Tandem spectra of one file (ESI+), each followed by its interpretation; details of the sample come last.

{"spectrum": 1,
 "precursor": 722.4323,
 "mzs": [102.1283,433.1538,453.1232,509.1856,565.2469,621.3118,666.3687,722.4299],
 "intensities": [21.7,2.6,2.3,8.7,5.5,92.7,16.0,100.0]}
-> Precursor loses C4H8 to 666.3687. Fragments with one fitting formula: 102.1283 C6H16N+. Elutes at 289 s.

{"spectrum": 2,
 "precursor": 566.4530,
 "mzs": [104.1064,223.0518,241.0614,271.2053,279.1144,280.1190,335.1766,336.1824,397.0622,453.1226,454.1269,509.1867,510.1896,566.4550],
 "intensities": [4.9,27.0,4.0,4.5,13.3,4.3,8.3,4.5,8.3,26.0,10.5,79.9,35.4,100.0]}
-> Tentative composition C30H65NO6P+. Elutes at 287 s.

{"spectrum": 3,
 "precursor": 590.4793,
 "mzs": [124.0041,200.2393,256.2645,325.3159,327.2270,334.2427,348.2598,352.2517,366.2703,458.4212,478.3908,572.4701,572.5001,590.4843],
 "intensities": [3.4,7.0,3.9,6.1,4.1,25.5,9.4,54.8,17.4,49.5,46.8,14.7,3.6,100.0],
 "ion": ["","","C16H34NO+","","","C17H36NO3S+","","C17H38NO4S+","","C27H56NO4+ loss of C6H12OS","C26H56NO4S+ loss of C7H12O","C33H66NO4S+ loss of H2O","","C33H68NO5S+ precursor"]}
-> Tentatively 3-hydroxy-2-(pentadecanoylamino)octadecane-1-sulfonic acid, CCCCCCCCCCCCCCCC(O)C(CS(=O)(=O)O)NC(=O)CCCCCCCCCCCCCC or a related isomer (C33H67NO5S, [M+H]+). This scan alone may not settle the call. Elutes at 301 s.
Chance of each structure for C33H67NO5S [M+H]+: 2-(hexadecanoylamino)-3-hydroxyheptadecane-1-sulfonic acid, CCCCCCCCCCCCCCCC(=O)NC(CS(=O)(=O)O)C(O)CCCCCCCCCCCCCC 15% | 3-hydroxy-2-(pentadecanoylamino)octadecane-1-sulfonic acid, CCCCCCCCCCCCCCCC(O)C(CS(=O)(=O)O)NC(=O)CCCCCCCCCCCCCC 4% | not listed 81%

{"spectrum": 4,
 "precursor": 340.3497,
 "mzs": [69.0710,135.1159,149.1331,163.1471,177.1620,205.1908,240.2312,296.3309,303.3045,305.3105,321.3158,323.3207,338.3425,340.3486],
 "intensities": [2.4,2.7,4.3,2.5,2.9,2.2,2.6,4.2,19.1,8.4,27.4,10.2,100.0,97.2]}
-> A weak lead: FA 22:1 amide, C22H43NO, [M+H]+. The selected precursor is its M+2 isotope peak. Elutes at 271 s.

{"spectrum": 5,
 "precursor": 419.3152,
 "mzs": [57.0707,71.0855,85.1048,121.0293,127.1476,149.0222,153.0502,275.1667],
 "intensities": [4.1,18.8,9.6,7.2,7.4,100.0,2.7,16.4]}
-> Ion formula C26H43O4+; adduct and structure open. This scan alone may not settle the call. Elutes at 299 s.

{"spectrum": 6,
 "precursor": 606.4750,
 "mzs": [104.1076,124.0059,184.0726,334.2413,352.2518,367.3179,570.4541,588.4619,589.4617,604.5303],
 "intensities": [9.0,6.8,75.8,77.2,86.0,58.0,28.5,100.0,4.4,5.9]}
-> Precursor loses H2O to 588.4619, 2 H2O to 570.4541. Fragments with one fitting formula: 104.1076 C5H14NO+. Elutes at 265 s.

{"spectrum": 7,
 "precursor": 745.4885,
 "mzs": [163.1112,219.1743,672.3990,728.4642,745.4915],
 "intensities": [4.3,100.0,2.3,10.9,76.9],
 "ion": ["C11H15O+","C15H23O+","","C44H62N3O6+ loss of NH3","C44H65N4O6+ precursor"]}
-> [M+NH4]+ of C44H61N3O6; best candidate, uncertain: CC(C)(C)c1cc(Cn2c(=O)n(Cc3cc(C(C)(C)C)c(O)c(C(C)(C)C)c3)c(=O)n(Cc3cc(C(C)(C)C)c(O)c(C(C)(C)C)c3)c2=O)ccc1O. Likely class: Benzene and substituted derivatives. Elutes at 255 s.
Chance of each structure for C44H61N3O6 [M+NH4]+: CC(C)(C)c1cc(Cn2c(=O)n(Cc3cc(C(C)(C)C)c(O)c(C(C)(C)C)c3)c(=O)n(Cc3cc(C(C)(C)C)c(O)c(C(C)(C)C)c3)c2=O)ccc1O 67% | not listed 33%

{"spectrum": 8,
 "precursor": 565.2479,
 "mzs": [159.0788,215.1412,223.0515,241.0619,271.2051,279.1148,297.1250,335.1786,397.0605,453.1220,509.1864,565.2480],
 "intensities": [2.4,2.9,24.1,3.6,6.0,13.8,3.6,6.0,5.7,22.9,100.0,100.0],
 "ion": ["","","C11H12O3P+","","C19H27O+","C15H20O3P+","","","C17H19O7P2+ loss of C12H24","C21H27O7P2+ loss of C8H16","C25H35O7P2+ loss of C4H8","C29H43O7P2+ precursor"]}
-> Tentative composition C29H43O7P2+. Elutes at 287 s.

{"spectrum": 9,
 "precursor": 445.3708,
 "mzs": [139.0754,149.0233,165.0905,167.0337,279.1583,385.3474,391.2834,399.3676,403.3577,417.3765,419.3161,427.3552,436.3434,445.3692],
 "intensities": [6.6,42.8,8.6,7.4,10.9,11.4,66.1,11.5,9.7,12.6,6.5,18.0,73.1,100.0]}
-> Tentative composition C29H49O3+. This scan alone may not settle the call. Elutes at 300 s.

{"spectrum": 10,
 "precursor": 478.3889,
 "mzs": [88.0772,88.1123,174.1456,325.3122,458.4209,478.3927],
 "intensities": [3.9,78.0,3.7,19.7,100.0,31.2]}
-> Tentative composition C29H52NO4+. This scan alone may not settle the call. Elutes at 301 s.

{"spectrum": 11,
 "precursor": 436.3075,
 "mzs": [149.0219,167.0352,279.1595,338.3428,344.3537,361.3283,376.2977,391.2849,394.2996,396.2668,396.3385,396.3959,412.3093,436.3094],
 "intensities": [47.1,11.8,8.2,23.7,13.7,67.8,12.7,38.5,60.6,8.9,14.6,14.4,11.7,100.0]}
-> Tentative composition C25H42NO5+. May be an in-source fragment. Elutes at 275 s.

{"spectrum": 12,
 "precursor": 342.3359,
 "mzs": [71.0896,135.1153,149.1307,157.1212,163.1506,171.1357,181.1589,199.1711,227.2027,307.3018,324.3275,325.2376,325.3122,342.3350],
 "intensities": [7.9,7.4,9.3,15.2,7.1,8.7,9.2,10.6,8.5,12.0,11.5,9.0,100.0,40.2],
 "ion": ["","","","","","","C12H21O+ loss of C9H23NO","","","C21H39O+ loss of H2O + NH3","C21H42NO+ loss of H2O","","C21H41O2+ loss of NH3","C21H44NO2+ precursor"]}
-> Ion formula C21H44NO2+; adduct and structure open. This scan alone may not settle the call. Elutes at 246 s.

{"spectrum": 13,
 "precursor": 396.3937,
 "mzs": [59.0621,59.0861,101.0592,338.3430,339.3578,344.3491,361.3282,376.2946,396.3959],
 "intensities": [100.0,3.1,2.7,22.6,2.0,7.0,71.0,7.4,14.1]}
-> Tentative composition C24H50N3O+. Another ion of the same compound would help confirm this. Some main peaks are unassigned, so the spectrum may be mixed. Elutes at 274 s.

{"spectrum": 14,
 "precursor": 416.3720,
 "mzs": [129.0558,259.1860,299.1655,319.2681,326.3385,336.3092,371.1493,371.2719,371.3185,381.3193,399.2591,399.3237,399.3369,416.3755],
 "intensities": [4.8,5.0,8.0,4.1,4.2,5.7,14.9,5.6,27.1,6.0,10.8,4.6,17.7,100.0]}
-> Tentative composition C24H50NO4+. This scan alone may not settle the call. Elutes at 257 s.

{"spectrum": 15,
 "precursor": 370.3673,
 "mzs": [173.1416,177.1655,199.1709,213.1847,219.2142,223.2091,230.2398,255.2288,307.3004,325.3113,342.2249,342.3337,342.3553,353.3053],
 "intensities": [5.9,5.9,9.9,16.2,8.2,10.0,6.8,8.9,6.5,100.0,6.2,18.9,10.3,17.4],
 "ion": ["","","","C13H25O2+ loss of C10H23N","","","","","C21H39O+ loss of C2H9NO","C21H41O2+ loss of C2H7N","","","",""]}
-> Tentative composition C23H48NO2+. Elutes at 247 s.

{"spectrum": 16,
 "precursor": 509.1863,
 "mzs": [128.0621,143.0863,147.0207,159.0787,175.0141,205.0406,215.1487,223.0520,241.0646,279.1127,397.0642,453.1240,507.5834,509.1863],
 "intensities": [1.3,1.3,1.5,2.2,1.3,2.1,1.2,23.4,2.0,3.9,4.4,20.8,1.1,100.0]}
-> Reads as metal adduct ion. Elutes at 287 s.

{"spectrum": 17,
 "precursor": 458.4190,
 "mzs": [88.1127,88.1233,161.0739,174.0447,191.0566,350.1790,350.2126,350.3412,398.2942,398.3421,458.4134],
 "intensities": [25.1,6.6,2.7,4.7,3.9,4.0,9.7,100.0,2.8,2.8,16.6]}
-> Tentative composition C27H56NO4+. This scan alone may not settle the call. Elutes at 254 s.

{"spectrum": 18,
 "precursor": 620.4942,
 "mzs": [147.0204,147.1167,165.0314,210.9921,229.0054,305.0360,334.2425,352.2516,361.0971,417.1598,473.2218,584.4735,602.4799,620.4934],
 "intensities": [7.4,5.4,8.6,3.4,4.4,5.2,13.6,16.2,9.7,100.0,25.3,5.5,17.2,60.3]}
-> Likely formula C34H69NO6S ([M+H]+, ion C34H70NO6S+). Some main peaks are unassigned, so the spectrum may be mixed. Elutes at 280 s.

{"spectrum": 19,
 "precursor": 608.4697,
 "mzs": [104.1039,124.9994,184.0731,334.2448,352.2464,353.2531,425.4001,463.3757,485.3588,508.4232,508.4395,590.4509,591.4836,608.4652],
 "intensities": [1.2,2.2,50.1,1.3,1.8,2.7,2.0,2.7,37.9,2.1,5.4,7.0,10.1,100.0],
 "ion": ["","C2H6O4P+","C5H15NO4P+","","","","","C29H51O4+ loss of C3H16NO3P","C24H54O7P+ loss of C8H13N","","C31H58NO4+ loss of CH9O3P","C32H65NO6P+ loss of H2O","","C32H67NO7P+ precursor"]}
-> Likely the lipid PC O-24:0 (C32H66NO7P, [M+H]+). Elutes at 306 s.

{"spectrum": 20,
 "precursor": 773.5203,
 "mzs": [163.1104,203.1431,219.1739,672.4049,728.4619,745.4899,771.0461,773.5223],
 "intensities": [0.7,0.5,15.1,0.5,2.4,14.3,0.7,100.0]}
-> Precursor loses C2H4 to 745.4899, C2H7N to 728.4619. Elutes at 255 s.

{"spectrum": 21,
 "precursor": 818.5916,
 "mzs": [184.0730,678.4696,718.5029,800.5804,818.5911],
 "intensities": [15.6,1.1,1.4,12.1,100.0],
 "ion": ["C5H15NO4P+","C35H69NO9P+ loss of C9H16O","C38H73NO9P+ loss of C6H12O","C44H83NO9P+ loss of H2O","C44H85NO10P+ precursor"]}
-> Likely formula C44H84NO10P ([M+H]+, ion C44H85NO10P+). Likely class: Glycerophospholipids. Elutes at 268 s.

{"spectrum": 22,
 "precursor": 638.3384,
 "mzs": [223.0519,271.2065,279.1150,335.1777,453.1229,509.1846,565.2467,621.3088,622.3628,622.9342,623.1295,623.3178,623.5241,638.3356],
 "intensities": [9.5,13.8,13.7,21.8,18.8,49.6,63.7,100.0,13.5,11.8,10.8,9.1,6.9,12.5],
 "ion": ["C11H12O3P+","C19H27O+","C15H20O3P+","","C21H27O7P2+ loss of C12H27N","C25H35O7P2+ loss of C8H19N","C29H43O7P2+ loss of C4H11N","C33H51O7P2+ loss of NH3","","","","","","C33H54NO7P2+ precursor"]}
-> Tentative composition C33H54NO7P2+. Elutes at 288 s.
Chance of each structure for C33H50O7P2 [M+NH4]+: CC(C)(C)c1ccc(OP2OCC3(CO2)COP(=O)(Oc2ccc(C(C)(C)C)cc2C(C)(C)C)OC3)c(C(C)(C)C)c1 39% | not listed 61%

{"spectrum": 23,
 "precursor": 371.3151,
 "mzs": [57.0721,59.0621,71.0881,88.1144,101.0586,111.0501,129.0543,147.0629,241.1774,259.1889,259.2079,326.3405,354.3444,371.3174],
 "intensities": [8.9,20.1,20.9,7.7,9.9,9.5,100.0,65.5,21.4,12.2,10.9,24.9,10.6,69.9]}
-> Ion formula C22H43O4+; adduct and structure open. This scan alone may not settle the call. Elutes at 256 s.

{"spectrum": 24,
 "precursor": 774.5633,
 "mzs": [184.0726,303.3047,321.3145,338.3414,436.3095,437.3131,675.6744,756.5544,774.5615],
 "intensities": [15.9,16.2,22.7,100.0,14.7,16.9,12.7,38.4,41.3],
 "ion": ["C5H15NO4P+","C22H39+","C22H41O+","C22H44NO+","C26H45O3P+•","","","C42H79NO8P+ loss of H2O","C42H81NO9P+ precursor"]}
-> A weak lead: PC 34:2;O, C42H80NO9P, [M+H]+. This scan alone may not settle the call. Elutes at 271 s.

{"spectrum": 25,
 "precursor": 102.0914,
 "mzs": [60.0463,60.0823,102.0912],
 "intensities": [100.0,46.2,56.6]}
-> Tentative composition C5H12NO+. Elutes at 303 s.

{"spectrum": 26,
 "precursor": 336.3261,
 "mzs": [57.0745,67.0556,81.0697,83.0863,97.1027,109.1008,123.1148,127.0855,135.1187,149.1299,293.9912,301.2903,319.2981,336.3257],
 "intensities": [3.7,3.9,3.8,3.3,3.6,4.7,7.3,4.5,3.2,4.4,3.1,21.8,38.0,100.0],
 "ion": ["","","C6H9+","C6H11+","","C8H13+","","","","","","C22H37+ loss of H2O + NH3","C22H39O+ loss of NH3","C22H42NO+ precursor"]}
-> Tentative composition C22H42NO+. This scan alone may not settle the call. Elutes at 259 s.

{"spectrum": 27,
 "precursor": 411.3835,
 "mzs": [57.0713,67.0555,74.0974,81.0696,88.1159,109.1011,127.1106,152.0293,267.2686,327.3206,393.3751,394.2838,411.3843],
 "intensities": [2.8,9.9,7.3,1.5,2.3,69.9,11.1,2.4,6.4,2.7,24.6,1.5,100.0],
 "ion": ["","","","","","C8H13+","","","C18H35O+ loss of C8H16O2","","C26H49O2+ loss of H2O","","C26H51O3+ precursor"]}
-> Ion formula C26H51O3+; adduct and structure open. Likely class: Fatty Acyls. This scan alone may not settle the call. Elutes at 277 s.

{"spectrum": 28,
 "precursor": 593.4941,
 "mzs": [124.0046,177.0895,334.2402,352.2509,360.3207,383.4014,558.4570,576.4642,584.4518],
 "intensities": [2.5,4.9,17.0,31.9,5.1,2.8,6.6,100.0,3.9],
 "ion": ["","","C17H36NO3S+","C17H38NO4S+","","","C32H64NO4S+ loss of H2O + NH3","C32H66NO5S+ loss of NH3",""]}
-> Tentatively Sulfobacin B, CC(C)CCCCCCCCCCCC(=O)NC(CS(=O)(=O)O)C(O)CCCCCCCCCCCC(C)C or a related isomer (C32H65NO5S, [M+NH4]+). Likely class: Fatty Acyls. Elutes at 272 s.

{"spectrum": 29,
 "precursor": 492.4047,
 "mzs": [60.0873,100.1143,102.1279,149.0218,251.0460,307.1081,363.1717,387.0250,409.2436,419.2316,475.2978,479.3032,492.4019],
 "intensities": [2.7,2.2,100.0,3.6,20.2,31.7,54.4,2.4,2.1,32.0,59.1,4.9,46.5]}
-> Tentative composition C30H54NO4+. The call may need more than this one scan. Some main peaks are unassigned, so the spectrum may be mixed. Elutes at 298 s.

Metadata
Species: Mus musculus
Time: 10 months
Material: plasma
Treatment: maternal control diet plus BPA
Dataset: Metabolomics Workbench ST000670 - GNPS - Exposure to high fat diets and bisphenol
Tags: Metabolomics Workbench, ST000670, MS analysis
